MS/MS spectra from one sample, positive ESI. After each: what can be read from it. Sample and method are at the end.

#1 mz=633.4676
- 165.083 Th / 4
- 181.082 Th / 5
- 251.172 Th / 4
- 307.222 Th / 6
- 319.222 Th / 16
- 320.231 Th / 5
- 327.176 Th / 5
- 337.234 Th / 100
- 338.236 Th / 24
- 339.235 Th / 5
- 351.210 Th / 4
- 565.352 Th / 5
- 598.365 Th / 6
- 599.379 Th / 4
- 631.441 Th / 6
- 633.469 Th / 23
Ion formula probably C36H66NaO7+. This scan alone may not settle the call. (p = 0.68). It comes off at 7.8 min.
Fragment ions: 633.469 C36H66NaO7+ precursor; 339.235 C16H35O7+; 337.234 C18H34NaO4+; 319.222 C18H32NaO3+; 307.222 C17H32NaO3+; 181.082 C8H14NaO3+

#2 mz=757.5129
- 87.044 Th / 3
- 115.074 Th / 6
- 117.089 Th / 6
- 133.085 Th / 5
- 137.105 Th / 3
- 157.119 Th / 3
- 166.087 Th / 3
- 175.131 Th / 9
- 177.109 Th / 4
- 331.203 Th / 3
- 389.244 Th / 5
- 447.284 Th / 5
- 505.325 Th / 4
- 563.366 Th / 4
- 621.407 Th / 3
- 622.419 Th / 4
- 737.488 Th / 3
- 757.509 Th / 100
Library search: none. Formula: undetermined. Small ions: 87.044 C4H7O2+. It comes off at 9.2 min.

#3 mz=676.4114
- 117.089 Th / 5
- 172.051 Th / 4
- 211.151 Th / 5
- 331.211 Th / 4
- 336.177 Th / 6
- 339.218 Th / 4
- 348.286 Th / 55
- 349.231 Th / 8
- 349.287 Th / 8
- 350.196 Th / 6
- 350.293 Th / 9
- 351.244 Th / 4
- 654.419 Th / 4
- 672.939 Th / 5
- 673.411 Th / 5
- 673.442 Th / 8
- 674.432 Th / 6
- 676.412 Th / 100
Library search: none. Formula: undetermined. It comes off at 7.7 min.

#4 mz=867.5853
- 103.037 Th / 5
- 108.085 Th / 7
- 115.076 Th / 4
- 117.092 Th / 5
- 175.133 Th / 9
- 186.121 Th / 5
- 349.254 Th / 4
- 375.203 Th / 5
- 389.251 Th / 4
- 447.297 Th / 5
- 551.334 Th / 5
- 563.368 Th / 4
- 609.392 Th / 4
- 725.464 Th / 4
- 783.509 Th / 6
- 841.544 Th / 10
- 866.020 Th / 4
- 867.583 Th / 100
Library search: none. Formula: undetermined. Small ions: 117.092 C6H13O2+, 115.076 C6H11O2+. It comes off at 9.1 min.

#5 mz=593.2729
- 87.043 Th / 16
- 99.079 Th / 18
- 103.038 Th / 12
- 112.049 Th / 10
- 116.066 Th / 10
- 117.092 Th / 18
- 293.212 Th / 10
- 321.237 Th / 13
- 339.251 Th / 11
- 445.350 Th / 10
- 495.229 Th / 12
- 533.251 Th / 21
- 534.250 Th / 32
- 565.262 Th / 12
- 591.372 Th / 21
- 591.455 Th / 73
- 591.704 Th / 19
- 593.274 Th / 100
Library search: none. Formula: undetermined. Losses from the precursor: C2H4O2 to 533.251. Small ions: 117.092 C6H13O2+, 112.049 C4H6N3O+, 103.038 C4H7O3+, 87.043 C4H7O2+. It comes off at 8.3 min.

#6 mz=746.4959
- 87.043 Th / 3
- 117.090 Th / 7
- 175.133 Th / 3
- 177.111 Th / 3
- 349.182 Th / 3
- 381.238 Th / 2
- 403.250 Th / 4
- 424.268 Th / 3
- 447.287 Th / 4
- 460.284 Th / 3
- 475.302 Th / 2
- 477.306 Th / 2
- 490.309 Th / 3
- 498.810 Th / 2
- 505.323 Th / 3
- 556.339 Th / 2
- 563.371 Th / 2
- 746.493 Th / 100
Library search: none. Tentative formulas, best first: C39H73NO10P+ (score 0.31, explains 90%). Small ions: 87.043 C4H7O2+. It comes off at 9.9 min.

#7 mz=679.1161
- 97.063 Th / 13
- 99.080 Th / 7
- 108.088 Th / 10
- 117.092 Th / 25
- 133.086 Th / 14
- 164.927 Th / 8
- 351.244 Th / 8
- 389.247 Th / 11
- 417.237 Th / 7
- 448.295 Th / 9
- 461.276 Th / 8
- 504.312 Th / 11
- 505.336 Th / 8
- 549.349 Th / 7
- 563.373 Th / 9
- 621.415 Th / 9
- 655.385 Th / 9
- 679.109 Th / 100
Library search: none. Formula: undetermined. Small ions: 117.092 C6H13O2+. It comes off at 9.1 min.

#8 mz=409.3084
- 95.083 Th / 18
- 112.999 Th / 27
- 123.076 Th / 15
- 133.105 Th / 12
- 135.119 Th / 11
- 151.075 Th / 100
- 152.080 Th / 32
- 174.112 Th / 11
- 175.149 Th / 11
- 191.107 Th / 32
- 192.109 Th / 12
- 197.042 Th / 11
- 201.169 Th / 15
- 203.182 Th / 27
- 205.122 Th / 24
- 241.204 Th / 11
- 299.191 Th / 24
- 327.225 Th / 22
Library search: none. Tentative formulas, best first: C20H45N2O4S+ (score 0.20, explains 75%). It comes off at 8.0 min.

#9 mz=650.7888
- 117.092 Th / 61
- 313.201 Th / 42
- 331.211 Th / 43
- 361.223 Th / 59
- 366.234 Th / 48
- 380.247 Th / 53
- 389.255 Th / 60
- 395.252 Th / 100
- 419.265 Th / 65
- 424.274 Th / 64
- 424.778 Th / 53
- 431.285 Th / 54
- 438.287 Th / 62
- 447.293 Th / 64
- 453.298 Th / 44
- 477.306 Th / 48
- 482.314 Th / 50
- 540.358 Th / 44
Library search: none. Formula: undetermined. Small ions: 117.092 C6H13O2+. It comes off at 10.2 min.

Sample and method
Species: Mus musculus
MS platform: maXis
Method: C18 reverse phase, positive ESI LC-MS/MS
Treatment: drinking water only (control)
Treatment stage: Post-treatment
Material: feces
Time: day after treatment: d8
Repository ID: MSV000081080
